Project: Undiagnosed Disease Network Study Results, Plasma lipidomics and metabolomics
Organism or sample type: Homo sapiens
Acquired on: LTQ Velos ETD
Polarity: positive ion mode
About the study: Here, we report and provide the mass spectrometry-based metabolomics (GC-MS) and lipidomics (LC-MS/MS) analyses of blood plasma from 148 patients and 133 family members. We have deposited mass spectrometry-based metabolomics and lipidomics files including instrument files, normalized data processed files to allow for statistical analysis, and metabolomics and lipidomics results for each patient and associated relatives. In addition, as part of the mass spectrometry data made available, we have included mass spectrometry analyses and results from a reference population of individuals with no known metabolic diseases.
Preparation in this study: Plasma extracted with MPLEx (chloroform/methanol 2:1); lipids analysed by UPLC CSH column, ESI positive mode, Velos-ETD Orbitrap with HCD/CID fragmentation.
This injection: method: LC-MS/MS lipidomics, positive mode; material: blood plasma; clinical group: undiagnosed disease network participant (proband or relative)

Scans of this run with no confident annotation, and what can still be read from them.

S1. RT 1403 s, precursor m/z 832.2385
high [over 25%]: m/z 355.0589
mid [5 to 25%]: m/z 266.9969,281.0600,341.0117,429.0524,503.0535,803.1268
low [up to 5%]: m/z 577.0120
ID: Reads as siloxane background ion. A better scan would help confirm this.

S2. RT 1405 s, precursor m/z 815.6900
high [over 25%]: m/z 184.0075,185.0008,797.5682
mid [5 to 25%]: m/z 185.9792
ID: A weak lead: SM 42:2;O2, C47H93N2O6P, [M+H]+. What was isolated is the M+2 isotope of that ion.

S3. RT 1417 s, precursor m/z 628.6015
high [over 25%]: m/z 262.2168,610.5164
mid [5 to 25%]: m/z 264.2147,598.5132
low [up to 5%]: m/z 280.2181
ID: Composition C42H78NO2+; not identified further. A better scan would help confirm this. Much of the strong signal is not assigned to this ion.

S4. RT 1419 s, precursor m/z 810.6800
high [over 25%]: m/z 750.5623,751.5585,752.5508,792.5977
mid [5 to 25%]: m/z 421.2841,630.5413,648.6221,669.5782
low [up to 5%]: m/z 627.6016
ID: Tentative composition C48H92NO8+. A better scan would help confirm this. Much of the strong signal is not assigned to this ion.

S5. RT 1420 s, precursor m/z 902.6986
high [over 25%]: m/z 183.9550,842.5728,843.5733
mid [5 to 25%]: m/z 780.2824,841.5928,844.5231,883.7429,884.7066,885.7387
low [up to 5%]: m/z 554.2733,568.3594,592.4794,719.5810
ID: Tentative composition C54H97NO7P+. A better scan would help confirm this.

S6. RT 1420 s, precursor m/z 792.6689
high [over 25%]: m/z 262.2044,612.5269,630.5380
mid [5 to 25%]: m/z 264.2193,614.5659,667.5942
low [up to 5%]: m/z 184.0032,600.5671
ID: Composition C48H90NO7+; not identified further. A better scan would help confirm this.

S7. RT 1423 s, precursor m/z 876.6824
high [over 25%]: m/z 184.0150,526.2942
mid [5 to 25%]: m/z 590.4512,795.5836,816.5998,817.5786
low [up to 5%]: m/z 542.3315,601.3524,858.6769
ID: Probably PC O-44:6, C52H94NO7P, as [M+H]+. A better scan would help confirm this.
Assigned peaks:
- 816.5998 = C49H85O7P+•
- 526.2942 = C27H45NO7P+
- 184.0150 = C7H7NO3P+

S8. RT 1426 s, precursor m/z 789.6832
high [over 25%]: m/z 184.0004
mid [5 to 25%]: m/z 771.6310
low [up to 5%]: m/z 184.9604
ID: C45H94N2O6P+; most likely C45H93N2O6P as [M+H]+. No structure assigned.
Assigned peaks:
- 184.0004 = C3H7NO6P+

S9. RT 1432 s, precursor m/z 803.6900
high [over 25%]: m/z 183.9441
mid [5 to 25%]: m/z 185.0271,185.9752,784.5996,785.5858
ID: Tentative composition C46H94N2O6P+. What was isolated is the M+2 isotope of that ion.

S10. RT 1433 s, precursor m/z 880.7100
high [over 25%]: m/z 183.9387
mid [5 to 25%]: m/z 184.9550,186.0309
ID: Tentative composition C52H99NO7P+. A better scan would help confirm this. Much of the strong signal is not assigned to this ion.

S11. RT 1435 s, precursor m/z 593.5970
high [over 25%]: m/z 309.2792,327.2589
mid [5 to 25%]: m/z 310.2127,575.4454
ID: Tentative composition C38H77N2O2+.
Structure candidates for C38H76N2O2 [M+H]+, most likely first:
- CCCCCCCCCCCCCCCCCC(=O)NCCNC(=O)CCCCCCCCCCCCCCCCC (0.33)
- none of these (0.67)
Assigned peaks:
- 309.2792 = C20H37O2+

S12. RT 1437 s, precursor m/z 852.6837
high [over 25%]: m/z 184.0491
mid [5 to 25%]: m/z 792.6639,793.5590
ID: Tentative composition C50H95NO7P+. Class: Glycerophospholipids. A better scan would help confirm this.
Assigned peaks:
- 792.6639 = C48H91NO5P+

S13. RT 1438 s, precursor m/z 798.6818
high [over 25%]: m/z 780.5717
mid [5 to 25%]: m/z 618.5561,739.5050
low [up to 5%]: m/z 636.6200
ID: Tentative composition C47H92NO8+. A better scan would help confirm this.

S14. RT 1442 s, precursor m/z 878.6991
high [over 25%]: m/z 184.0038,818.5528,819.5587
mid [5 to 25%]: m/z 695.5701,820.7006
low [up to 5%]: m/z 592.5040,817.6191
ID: Tentative composition C52H97NO7P+. A better scan would help confirm this.

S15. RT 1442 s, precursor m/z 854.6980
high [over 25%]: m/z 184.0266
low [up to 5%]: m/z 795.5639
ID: Tentative composition C50H97NO7P+. A better scan would help confirm this.

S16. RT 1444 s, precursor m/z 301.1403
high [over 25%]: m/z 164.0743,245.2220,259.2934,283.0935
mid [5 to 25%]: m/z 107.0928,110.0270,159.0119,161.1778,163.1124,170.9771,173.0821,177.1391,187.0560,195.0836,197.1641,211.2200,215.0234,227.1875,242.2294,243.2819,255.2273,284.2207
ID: Tentative composition C16H22NaO4+. Another ion of the same compound would help confirm this.

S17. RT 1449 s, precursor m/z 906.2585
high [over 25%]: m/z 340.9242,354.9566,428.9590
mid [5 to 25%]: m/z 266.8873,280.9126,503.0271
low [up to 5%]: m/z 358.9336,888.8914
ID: Reads as siloxane background ion. A better scan would help confirm this.

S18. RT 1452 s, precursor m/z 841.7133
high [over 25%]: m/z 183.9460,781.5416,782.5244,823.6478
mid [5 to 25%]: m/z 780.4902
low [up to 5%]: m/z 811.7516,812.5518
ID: Composition C49H98N2O6P+; not identified further. A better scan would help confirm this. Much of the strong signal is not assigned to this ion.

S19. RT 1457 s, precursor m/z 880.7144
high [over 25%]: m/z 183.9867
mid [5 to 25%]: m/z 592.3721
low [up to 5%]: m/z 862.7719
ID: Tentative composition C52H99NO7P+. A better scan would help confirm this.

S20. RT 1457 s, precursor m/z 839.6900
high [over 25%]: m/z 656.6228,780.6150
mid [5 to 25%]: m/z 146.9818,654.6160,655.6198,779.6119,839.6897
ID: Tentative composition C47H95N2NaO6P+. What was isolated is the M+2 isotope of that ion.

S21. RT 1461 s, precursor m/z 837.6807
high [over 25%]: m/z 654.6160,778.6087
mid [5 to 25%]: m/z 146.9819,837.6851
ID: Probably SM 42:1;O2, C47H95N2O6P, as [M+Na]+.
Assigned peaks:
- 837.6851 = precursor
- 778.6087 = C44H86NNaO6P+
- 146.9819 = C2H5NaO4P+

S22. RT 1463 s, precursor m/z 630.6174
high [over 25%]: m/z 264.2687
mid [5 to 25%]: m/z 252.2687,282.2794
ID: A weak lead: Cer 42:2;O2, C42H81NO3, [M+H-H2O]+.
Assigned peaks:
- 282.2794 = C18H36NO+
- 264.2687 = C18H34N+
- 252.2687 = C17H34N+
